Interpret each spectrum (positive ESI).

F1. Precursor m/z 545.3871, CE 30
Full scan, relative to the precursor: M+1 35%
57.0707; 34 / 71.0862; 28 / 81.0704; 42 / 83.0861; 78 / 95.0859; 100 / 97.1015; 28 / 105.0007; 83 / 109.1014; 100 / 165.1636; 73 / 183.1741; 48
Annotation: Ranked ion formulas (unconfirmed): C30H57O6S+ (87% of fragment height). The first would be C30H56O6S as [M+H]+. Under C30H57O6S+: fragments: 183.1741 C12H23O+, 165.1636 C12H21+, 109.1014 C8H13+, 105.0007 C3H5O2S+, 97.1015 C7H13+, 95.0859 C7H11+, 83.0861 C6H11+, 81.0704 C6H9+, 71.0862 C5H11+, 57.0707 C4H9+. It comes off at 13.0 min.

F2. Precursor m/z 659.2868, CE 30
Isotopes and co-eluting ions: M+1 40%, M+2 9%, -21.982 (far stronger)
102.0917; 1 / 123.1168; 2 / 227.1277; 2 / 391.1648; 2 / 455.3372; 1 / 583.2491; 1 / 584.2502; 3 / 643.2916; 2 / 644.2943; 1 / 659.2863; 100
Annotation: By mass alone: 102.0917 C5H12NO+. It comes off at 13.0 min.

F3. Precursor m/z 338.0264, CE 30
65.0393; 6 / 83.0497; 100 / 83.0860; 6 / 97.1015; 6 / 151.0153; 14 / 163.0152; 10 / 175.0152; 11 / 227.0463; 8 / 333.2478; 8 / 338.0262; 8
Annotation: Ranked ion formulas (unconfirmed): C10H13NO10P+ (67% of fragment height). By mass alone: 97.1015 C7H13+, 83.0860 C6H11+, 83.0497 C5H7O+. The spectrum may be mixed. It comes off at 12.9 min.

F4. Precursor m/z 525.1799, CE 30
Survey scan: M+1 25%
57.0707; 37 C4H9+ / 83.0497; 38 C5H7O+ / 141.0697; 13 C11H9+ / 227.0465; 13 C10H12O4P+ / 239.0463; 54 C11H12O4P+ / 337.0229; 49 / 413.0539; 30 / 469.1170; 100 C21H27O8P2+ / 470.1203; 29 / 525.1793; 73 C25H35O8P2+ precursor
Annotation: Likely formula C25H34O8P2 ([M+H]+, ion C25H35O8P2+). It comes off at 12.9 min.
Candidates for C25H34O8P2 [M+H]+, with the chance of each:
- CC(C)(C)c1ccc(OP2(=O)OCC3(CO2)COP(=O)(Oc2ccc(C(C)(C)C)cc2)OC3)cc1 (in silico), p=0.09
- CC(C)(C)c1ccccc1OP1(=O)OCC2(CO1)COP(=O)(Oc1ccccc1C(C)(C)C)OC2 (in silico), p=0.04
- other, p=0.87

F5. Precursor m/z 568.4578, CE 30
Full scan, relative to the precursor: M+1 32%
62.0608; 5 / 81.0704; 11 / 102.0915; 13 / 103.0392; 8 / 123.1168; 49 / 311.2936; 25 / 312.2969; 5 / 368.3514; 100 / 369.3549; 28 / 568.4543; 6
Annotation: Likely formula C33H61NO6 ([M+H]+, ion C33H62NO6+). It comes off at 13.0 min.

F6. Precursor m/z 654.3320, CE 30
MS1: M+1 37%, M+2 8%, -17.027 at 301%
57.0707; 6 C4H9+ / 337.0227; 7 / 393.0854; 16 / 469.1165; 5 / 525.1793; 43 C25H35O8P2+ / 526.1825; 12 / 581.2418; 100 C29H43O8P2+ / 582.2452; 35 / 637.3043; 14 C33H51O8P2+ / 638.3076; 6
Annotation: Best ion formula, uncertain: C33H54NO8P2+. The call may need more than this one scan. It comes off at 13.1 min.
Candidates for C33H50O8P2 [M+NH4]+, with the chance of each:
- CC(C)(C)c1ccc(OP2(=O)OCC3(CO2)COP(=O)(Oc2ccc(C(C)(C)C)cc2C(C)(C)C)OC3)c(C(C)(C)C)c1, p=0.30
- other, p=0.70

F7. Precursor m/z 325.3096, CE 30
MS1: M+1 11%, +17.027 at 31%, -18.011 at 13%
57.0707; 78 C4H9+ / 69.0706; 100 C5H9+ / 71.0862; 60 C5H11+ / 83.0861; 65 C6H11+ / 95.0859; 53 C7H11+ / 97.1015; 50 C7H13+ / 109.1014; 63 C8H13+ / 111.1170; 41 C8H15+ / 123.1169; 63 / 202.1073; 46
Annotation: Likely the lipid FA 21:1 (C21H40O2, [M+H]+). It comes off at 13.0 min.

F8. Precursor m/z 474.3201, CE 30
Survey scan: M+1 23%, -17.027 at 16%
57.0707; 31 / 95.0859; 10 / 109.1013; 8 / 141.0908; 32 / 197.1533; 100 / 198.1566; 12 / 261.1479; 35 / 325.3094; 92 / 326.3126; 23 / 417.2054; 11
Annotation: Best ion formula, uncertain: C28H44NO5+. It comes off at 12.9 min.

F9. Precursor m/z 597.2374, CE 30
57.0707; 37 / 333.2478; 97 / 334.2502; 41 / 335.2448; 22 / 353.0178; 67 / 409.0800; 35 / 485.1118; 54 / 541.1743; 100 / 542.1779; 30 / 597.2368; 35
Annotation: Not annotated. It comes off at 12.9 min.

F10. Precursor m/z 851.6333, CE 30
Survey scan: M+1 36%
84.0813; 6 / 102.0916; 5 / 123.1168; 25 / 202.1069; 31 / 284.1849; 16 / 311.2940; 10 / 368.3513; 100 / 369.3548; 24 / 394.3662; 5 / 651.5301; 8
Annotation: By mass alone: 102.0916 C5H12NO+, 84.0813 C5H10N+. It comes off at 12.8 min.

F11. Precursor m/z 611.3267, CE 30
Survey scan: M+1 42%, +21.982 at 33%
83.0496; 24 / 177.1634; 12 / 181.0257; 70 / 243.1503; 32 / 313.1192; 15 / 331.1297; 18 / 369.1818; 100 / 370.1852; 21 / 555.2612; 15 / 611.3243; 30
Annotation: By mass alone: 83.0496 C5H7O+. It comes off at 12.7 min.

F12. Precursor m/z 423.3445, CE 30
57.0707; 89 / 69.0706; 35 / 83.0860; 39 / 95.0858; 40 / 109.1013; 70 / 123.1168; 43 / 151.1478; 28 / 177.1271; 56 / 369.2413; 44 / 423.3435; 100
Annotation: By mass alone: 151.1478 C11H19+, 109.1013 C8H13+, 95.0858 C7H11+, 83.0860 C6H11+, 69.0706 C5H9+. The spectrum may be mixed. It comes off at 13.1 min.

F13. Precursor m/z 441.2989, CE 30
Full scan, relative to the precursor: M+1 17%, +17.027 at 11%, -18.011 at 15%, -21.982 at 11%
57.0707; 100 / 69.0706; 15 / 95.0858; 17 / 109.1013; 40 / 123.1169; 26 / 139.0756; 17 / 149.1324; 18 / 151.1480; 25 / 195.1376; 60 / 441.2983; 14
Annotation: By mass alone: 151.1480 C11H19+, 149.1324 C11H17+, 109.1013 C8H13+, 95.0858 C7H11+, 69.0706 C5H9+. It comes off at 12.9 min.

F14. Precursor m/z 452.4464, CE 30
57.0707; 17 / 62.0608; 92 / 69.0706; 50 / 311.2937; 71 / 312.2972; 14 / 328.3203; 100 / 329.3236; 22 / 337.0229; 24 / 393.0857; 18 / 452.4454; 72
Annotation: Ion formula C29H58NO2+; adduct and structure open. It comes off at 12.8 min.

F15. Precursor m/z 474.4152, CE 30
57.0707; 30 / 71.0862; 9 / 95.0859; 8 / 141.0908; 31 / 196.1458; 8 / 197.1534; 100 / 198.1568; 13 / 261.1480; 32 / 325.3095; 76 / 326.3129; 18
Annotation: By mass alone: 95.0859 C7H11+, 71.0862 C5H11+. The spectrum may be mixed. It comes off at 12.9 min.

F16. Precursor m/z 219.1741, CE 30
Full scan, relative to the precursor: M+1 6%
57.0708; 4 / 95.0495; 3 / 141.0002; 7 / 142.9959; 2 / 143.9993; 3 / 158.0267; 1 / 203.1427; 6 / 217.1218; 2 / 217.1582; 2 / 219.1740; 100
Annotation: Best ion formula, uncertain: C15H23O+. It comes off at 13.0 min.

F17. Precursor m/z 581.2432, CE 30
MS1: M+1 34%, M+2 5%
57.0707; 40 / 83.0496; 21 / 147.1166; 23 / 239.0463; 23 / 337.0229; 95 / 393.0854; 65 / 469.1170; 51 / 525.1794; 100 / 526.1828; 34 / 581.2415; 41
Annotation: By mass alone: 147.1166 C11H15+, 83.0496 C5H7O+. It comes off at 13.0 min.

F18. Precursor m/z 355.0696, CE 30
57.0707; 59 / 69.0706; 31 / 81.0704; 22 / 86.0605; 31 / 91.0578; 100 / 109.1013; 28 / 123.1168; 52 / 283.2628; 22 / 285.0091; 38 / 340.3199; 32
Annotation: By mass alone: 109.1013 C8H13+, 86.0605 C4H8NO+, 81.0704 C6H9+, 69.0706 C5H9+. The spectrum may be mixed. It comes off at 13.0 min.

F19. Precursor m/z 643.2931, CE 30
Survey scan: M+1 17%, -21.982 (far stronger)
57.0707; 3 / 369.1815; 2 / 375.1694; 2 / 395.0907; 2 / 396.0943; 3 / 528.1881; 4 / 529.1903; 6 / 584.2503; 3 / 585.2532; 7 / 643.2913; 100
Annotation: No confident match or formula. It comes off at 12.9 min.

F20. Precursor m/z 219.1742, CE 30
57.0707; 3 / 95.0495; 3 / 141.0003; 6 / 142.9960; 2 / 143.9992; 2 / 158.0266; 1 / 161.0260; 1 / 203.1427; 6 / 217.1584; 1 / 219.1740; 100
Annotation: Best ion formula, uncertain: C15H23O+. It comes off at 12.7 min.

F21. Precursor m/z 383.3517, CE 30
57.0707; 16 C4H9+ / 67.0549; 9 C5H7+ / 109.1013; 100 C8H13+ / 110.1047; 9 / 283.1686; 5 / 309.2205; 5 / 322.3098; 5 / 323.1997; 6 / 337.2152; 8 / 339.2313; 6
Annotation: Likely formula C24H46O3 ([M+H]+, ion C24H47O3+). The spectrum may be mixed. It comes off at 13.1 min.

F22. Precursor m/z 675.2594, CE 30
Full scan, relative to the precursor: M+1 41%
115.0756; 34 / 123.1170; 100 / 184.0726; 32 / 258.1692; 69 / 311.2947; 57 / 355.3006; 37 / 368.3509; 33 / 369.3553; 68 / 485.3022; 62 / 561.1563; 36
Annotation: By mass alone: 115.0756 C6H11O2+. It comes off at 12.8 min.

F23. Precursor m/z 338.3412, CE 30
55.0551; 5 C4H7+ / 65.0393; 6 C5H5+ / 83.0497; 100 C5H7O+ / 84.0530; 8 / 151.0153; 15 / 159.0802; 5 / 163.0152; 11 / 175.0152; 12 / 227.0464; 9 / 333.2479; 8
Annotation: Ion formula C22H44NO+; adduct and structure open. A better scan would help confirm this. The spectrum may be mixed. It comes off at 12.9 min.

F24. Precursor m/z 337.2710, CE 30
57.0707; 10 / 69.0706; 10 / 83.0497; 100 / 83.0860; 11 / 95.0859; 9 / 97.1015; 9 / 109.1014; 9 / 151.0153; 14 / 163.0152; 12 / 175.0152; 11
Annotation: Ranked ion formulas (unconfirmed): C19H38NaO3+ (79% of fragment height). By mass alone: 109.1014 C8H13+, 97.1015 C7H13+, 95.0859 C7H11+, 83.0860 C6H11+, 83.0497 C5H7O+, 69.0706 C5H9+. The spectrum may be mixed. It comes off at 12.9 min.

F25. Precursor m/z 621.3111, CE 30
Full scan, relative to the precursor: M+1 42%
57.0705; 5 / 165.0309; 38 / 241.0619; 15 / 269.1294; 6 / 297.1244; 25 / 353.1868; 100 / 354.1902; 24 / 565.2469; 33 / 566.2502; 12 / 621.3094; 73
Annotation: Best ion formula, uncertain: C33H51O7P2+. It comes off at 12.7 min.

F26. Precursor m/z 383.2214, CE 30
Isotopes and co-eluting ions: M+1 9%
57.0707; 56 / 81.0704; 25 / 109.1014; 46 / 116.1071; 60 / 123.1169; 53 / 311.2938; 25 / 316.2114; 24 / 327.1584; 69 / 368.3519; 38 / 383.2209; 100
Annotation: By mass alone: 116.1071 C6H14NO+, 109.1014 C8H13+, 81.0704 C6H9+. It comes off at 13.0 min.

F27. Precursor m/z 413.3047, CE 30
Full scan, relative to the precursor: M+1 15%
57.0707; 100 C4H9+ / 58.0741; 6 / 69.0706; 4 / 107.0494; 3 / 167.1429; 3 / 243.1740; 3 / 299.0610; 4 / 301.1788; 4 / 357.2422; 4 C23H33O3+ / 413.3044; 4 C27H41O3+ precursor
Annotation: Likely formula C27H40O3 ([M+H]+, ion C27H41O3+). It comes off at 13.1 min.

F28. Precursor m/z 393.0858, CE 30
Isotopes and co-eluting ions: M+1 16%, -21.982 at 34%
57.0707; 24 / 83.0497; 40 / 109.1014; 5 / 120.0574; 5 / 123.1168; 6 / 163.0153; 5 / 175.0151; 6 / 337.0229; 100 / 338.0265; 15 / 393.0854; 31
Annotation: Ranked ion formulas (unconfirmed): C22H14N2NaO4+ (80% of fragment height). Neutral losses: C4H8 to 337.0229. By mass alone: 109.1014 C8H13+, 83.0497 C5H7O+. It comes off at 12.9 min.

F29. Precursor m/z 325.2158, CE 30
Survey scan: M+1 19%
57.0707; 67 C4H9+ / 69.0706; 51 C5H9+ / 71.0862; 40 C5H11+ / 83.0861; 33 C6H11+ / 95.0859; 32 C7H11+ / 109.1014; 35 C8H13+ / 113.0598; 35 C6H9O2+ / 233.1532; 44 C15H21O2+ / 269.1530; 100 / 325.2155; 86 C22H29O2+ precursor
Annotation: Ion formula C22H29O2+; adduct and structure open. It comes off at 13.1 min.

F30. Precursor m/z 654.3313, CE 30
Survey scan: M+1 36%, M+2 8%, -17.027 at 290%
57.0707; 6 C4H9+ / 337.0230; 9 / 393.0853; 15 / 469.1173; 6 C21H27O8P2+ / 525.1794; 39 C25H35O8P2+ / 526.1826; 12 / 581.2418; 100 C29H43O8P2+ / 582.2452; 35 / 637.3046; 16 C33H51O8P2+ / 638.3078; 6
Annotation: Best ion formula, uncertain: C33H54NO8P2+. The call may need more than this one scan. It comes off at 12.9 min.
Candidates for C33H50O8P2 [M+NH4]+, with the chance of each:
- CC(C)(C)c1ccc(OP2(=O)OCC3(CO2)COP(=O)(Oc2ccc(C(C)(C)C)cc2C(C)(C)C)OC3)c(C(C)(C)C)c1, p=0.30
- other, p=0.70

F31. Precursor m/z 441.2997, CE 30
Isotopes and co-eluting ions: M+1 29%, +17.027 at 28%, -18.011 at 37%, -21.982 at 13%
57.0707; 100 C4H9+ / 109.1013; 16 C8H13+ / 123.1168; 15 / 329.1737; 15 / 339.2313; 15 C23H31O2+ / 341.2103; 23 / 355.2246; 15 / 355.2401; 15 / 385.2365; 47 / 386.2402; 11
Annotation: Likely formula C28H40O4 ([M+H]+, ion C28H41O4+). A better scan would help confirm this. It comes off at 13.1 min.

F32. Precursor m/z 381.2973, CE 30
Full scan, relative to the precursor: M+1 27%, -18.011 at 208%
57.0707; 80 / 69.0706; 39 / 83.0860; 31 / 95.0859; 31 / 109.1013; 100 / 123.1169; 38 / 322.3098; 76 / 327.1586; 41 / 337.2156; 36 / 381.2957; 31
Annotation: By mass alone: 109.1013 C8H13+, 95.0859 C7H11+, 83.0860 C6H11+, 69.0706 C5H9+. It comes off at 13.1 min.

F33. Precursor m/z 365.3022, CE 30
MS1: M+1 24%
57.0707; 15 C4H9+ / 69.0706; 16 C5H9+ / 71.0862; 8 C5H11+ / 83.0861; 13 C6H11+ / 95.0860; 10 C7H11+ / 97.1015; 8 C7H13+ / 109.1014; 12 C8H13+ / 111.1170; 8 C8H15+ / 123.1170; 9 / 365.3020; 100 C21H42NaO3+ precursor
Annotation: Tentatively the lipid MG O-18:1 (C21H42O3, [M+Na]+). Another ion of the same compound would help confirm this. It comes off at 12.8 min.

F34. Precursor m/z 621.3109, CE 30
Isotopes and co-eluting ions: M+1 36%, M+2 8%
57.0707; 6 C4H9+ / 223.0514; 11 C11H12O3P+ / 279.1139; 7 / 433.1531; 9 C19H31O7P2+ / 453.1219; 17 C21H27O7P2+ / 509.1846; 27 C25H35O7P2+ / 510.1883; 8 / 565.2468; 34 C29H43O7P2+ / 566.2507; 11 / 621.3096; 100 C33H51O7P2+ precursor
Annotation: Likely formula C33H50O7P2 ([M+H]+, ion C33H51O7P2+). A better scan would help confirm this. It comes off at 13.1 min.
Candidates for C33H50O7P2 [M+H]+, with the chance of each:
- CC(C)(C)c1ccc(OP2OCC3(CO2)COP(=O)(Oc2ccc(C(C)(C)C)cc2C(C)(C)C)OC3)c(C(C)(C)C)c1, p=0.40
- other, p=0.60

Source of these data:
Organism: Cricetulus griseus
Mass spectrometer: Thermo Q Exactive Orbitrap
Sample: material: Golgi membrane from CHO cells; extract: acidified chloroform/methanol (1:2); Golgi membrane sample; chromatography: Reversed phase; ACQUITY BEH C8 column (2.1 × 100 mm, 1.7 µm)
Project: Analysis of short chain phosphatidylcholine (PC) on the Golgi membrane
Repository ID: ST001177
